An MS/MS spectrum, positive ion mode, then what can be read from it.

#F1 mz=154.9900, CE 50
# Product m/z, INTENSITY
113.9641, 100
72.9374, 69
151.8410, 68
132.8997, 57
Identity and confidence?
Likely inorganic or metal-containing ion. Retention 0.1 min.

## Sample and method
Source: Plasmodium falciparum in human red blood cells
MS platform: Thermo Orbitrap Exploris 240
Strain: PfD7-GFP
Time: 8 h
Dose: 41 µM
Health: infected
Material: red blood cells
Run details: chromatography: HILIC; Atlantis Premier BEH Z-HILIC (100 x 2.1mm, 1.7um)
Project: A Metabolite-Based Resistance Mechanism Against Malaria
